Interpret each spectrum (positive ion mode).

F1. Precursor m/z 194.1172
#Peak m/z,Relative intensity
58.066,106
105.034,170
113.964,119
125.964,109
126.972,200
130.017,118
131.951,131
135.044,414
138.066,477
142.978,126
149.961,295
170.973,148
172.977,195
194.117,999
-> Composition C11H16NO2+; not identified further. This scan alone may not settle the call. RT 143 s.

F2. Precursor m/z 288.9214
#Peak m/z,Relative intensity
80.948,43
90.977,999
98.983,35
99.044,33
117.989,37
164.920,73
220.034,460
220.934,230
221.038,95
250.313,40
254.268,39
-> Reads as inorganic or metal-containing ion. RT 181 s.

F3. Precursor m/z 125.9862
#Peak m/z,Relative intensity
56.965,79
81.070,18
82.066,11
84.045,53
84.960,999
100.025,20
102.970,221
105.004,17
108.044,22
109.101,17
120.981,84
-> Reads as calcium adduct ion (CaC3H4NO2+). RT 155 s.

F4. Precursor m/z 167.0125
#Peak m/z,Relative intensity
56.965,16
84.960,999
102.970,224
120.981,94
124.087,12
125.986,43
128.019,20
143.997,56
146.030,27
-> Reads as inorganic or metal-containing ion. RT 151 s.

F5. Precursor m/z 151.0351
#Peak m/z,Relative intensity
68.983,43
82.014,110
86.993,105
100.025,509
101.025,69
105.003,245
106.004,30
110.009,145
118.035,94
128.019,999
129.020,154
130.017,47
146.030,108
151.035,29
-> Reads as magnesium adduct ion (MgC5H7N2O2+). RT 174 s.

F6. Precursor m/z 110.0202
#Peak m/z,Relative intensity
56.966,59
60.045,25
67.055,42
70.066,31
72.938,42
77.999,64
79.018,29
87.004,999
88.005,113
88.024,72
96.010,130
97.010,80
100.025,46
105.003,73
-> Reads as magnesium adduct ion (MgC2H4N3O+). This scan alone may not settle the call. RT 179 s.

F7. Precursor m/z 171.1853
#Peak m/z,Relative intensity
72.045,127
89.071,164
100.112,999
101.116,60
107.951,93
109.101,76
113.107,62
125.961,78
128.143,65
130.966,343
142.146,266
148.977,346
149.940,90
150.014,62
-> C10H23N2+; most likely C10H22N2 as [M+H]+. No structure assigned. This scan alone may not settle the call. RT 137 s.
Annotated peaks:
m/z 100.112 C6H14N+ (C4H9N lost)
m/z 113.107 C6H13N2+ (C4H10 lost)
m/z 128.143 C8H18N+ (C2H5N lost)

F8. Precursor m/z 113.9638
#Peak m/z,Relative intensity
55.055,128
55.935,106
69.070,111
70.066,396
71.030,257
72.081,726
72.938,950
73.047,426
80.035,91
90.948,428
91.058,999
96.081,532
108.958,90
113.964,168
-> Reads as iron adduct ion (FeC2H4NO+). This scan alone may not settle the call. RT 139 s.

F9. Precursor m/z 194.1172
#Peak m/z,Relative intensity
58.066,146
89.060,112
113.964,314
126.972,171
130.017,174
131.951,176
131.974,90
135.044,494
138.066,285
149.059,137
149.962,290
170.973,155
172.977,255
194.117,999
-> Composition C11H16NO2+; not identified further. This scan alone may not settle the call. RT 164 s.

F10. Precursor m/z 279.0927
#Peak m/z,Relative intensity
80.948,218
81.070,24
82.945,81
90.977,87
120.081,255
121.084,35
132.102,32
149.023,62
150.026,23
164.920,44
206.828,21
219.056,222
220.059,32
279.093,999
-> Low-mass fragments fit 120.081 C8H10N+. Often a marker: 120.081 (phenylalanine immonium); isomers are possible. Formula: undetermined. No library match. RT 160 s.

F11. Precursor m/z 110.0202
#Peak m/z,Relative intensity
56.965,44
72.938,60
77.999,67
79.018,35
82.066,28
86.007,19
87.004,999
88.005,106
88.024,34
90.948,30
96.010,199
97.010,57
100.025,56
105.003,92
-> Reads as magnesium adduct ion (MgC2H4N3O+). RT 136 s.

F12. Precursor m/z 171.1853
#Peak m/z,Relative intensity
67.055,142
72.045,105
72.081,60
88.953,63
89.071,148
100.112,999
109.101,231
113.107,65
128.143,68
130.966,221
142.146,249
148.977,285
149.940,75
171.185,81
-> C10H23N2+; most likely C10H22N2 as [M+H]+. No structure assigned. RT 147 s.
Annotated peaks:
m/z 67.055 C5H7+
m/z 72.081 C4H10N+ (C6H13N lost)
m/z 100.112 C6H14N+ (C4H9N lost)
m/z 113.107 C6H13N2+ (C4H10 lost)
m/z 128.143 C8H18N+ (C2H5N lost)
m/z 171.185 precursor

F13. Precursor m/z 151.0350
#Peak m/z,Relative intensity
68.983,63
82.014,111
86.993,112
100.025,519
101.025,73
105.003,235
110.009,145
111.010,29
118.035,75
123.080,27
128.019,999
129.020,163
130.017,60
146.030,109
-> Reads as magnesium adduct ion (MgC5H7N2O2+). RT 142 s.

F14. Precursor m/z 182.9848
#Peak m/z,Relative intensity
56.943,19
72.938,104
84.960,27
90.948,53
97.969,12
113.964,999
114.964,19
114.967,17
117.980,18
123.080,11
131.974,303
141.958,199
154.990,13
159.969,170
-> Reads as inorganic or metal-containing ion. RT 138 s.

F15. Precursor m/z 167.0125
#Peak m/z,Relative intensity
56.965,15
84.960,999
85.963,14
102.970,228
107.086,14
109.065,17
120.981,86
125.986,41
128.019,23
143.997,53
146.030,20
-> Reads as inorganic or metal-containing ion. RT 141 s.

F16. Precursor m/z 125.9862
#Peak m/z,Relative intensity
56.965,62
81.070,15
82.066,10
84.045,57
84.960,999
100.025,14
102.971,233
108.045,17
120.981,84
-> Reads as calcium adduct ion (CaC3H4NO2+). RT 176 s.

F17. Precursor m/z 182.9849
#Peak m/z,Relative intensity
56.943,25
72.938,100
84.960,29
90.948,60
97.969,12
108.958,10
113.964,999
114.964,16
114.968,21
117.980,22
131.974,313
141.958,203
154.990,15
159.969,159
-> Reads as inorganic or metal-containing ion. RT 149 s.

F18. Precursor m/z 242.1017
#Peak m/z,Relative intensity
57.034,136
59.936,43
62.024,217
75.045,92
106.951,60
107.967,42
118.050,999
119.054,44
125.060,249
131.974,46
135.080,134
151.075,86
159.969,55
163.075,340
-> Tentatively methocarbamol, COc1ccccc1OCC(O)COC(N)=O (C11H15NO5, [M+H]+). Likely class: Phenol ethers. RT 152 s.
Structure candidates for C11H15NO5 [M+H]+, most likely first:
methocarbamol, COc1ccccc1OCC(O)COC(N)=O (0.56)
[3-hydroxy-3-(2-methoxyphenoxy)propyl] carbamate, COc1ccccc1OC(O)CCOC(N)=O (0.07)
[1-hydroxy-3-(2-methoxyphenoxy)propan-2-yl] carbamate, COc1ccccc1OCC(CO)OC(N)=O (0.06)
[2-hydroxy-1-(2-methoxyphenoxy)propyl] carbamate, COc1ccccc1OC(OC(N)=O)C(C)O (0.05)
not listed (0.26)
Annotated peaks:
m/z 57.034 C3H5O+
m/z 62.024 CH4NO2+
m/z 75.045 C3H7O2+
m/z 118.050 C4H8NO3+
m/z 125.060 C7H9O2+
m/z 135.080 C9H11O+
m/z 151.075 C9H11O2+ (C2H5NO3 lost)
m/z 163.075 C10H11O2+ (CH5NO3 lost)

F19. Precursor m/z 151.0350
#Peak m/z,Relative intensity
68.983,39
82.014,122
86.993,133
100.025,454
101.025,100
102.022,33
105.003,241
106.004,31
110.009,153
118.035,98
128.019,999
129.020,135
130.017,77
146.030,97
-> Reads as magnesium adduct ion (MgC5H7N2O2+). RT 163 s.

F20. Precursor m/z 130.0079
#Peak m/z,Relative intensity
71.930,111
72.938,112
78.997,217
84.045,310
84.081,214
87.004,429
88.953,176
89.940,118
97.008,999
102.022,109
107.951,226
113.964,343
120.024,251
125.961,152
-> Formula: undetermined. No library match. RT 147 s.

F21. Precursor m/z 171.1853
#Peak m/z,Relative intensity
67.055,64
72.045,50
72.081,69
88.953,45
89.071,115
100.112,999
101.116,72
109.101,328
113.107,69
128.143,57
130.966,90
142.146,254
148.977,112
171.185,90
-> C10H23N2+; most likely C10H22N2 as [M+H]+. No structure assigned. RT 179 s.
Structure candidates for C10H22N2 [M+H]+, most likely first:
N,N,N',N'-tetraethylethene-1,2-diamine, CCN(C=CN(CC)CC)CC (0.17)
not listed (0.83)
Annotated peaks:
m/z 67.055 C5H7+
m/z 72.081 C4H10N+ (C6H13N lost)
m/z 100.112 C6H14N+ (C4H9N lost)
m/z 113.107 C6H13N2+ (C4H10 lost)
m/z 128.143 C8H18N+ (C2H5N lost)
m/z 171.185 precursor

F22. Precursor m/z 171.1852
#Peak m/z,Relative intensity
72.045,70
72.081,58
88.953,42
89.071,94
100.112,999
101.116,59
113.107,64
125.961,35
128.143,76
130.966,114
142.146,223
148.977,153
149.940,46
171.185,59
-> C10H23N2+; most likely C10H22N2 as [M+H]+. No structure assigned. RT 169 s.
Structure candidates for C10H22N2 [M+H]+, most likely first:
N,N,N',N'-tetraethylethene-1,2-diamine, CCN(C=CN(CC)CC)CC (0.17)
not listed (0.83)
Annotated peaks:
m/z 72.081 C4H10N+ (C6H13N lost)
m/z 100.112 C6H14N+ (C4H9N lost)
m/z 113.107 C6H13N2+ (C4H10 lost)
m/z 128.143 C8H18N+ (C2H5N lost)
m/z 171.185 precursor

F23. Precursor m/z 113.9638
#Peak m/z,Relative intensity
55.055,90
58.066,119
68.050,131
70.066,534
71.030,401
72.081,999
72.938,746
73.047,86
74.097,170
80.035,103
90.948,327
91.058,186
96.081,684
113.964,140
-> Formula: undetermined. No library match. RT 163 s.

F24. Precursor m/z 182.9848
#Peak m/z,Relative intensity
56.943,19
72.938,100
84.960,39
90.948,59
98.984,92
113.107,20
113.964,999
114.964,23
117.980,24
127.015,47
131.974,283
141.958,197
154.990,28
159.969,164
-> Reads as inorganic or metal-containing ion. RT 182 s.

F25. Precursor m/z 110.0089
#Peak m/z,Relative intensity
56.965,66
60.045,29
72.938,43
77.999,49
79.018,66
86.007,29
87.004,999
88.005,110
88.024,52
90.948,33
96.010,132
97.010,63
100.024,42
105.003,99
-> Reads as magnesium adduct ion (MgC3H4NO2+). RT 157 s.

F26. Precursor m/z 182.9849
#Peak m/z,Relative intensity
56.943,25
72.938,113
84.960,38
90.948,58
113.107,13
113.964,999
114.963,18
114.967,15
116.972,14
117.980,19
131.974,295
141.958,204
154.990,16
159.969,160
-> Reads as inorganic or metal-containing ion. RT 159 s.

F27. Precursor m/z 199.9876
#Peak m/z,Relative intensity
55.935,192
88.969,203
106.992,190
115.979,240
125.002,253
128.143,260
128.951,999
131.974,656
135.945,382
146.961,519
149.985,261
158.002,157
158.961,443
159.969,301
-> Reads as inorganic or metal-containing ion. RT 149 s.

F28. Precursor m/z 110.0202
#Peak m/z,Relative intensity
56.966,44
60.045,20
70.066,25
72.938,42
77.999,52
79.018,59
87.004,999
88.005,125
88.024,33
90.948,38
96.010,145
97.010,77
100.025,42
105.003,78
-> Reads as magnesium adduct ion (MgC2H4N3O+). RT 146 s.

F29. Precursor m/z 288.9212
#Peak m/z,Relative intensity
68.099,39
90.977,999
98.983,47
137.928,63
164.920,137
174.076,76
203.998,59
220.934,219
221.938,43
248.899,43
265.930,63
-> Reads as inorganic or metal-containing ion. RT 148 s.

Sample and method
Species: Homo sapiens
MS platform: Q Exactive
Material: blood plasma
Title: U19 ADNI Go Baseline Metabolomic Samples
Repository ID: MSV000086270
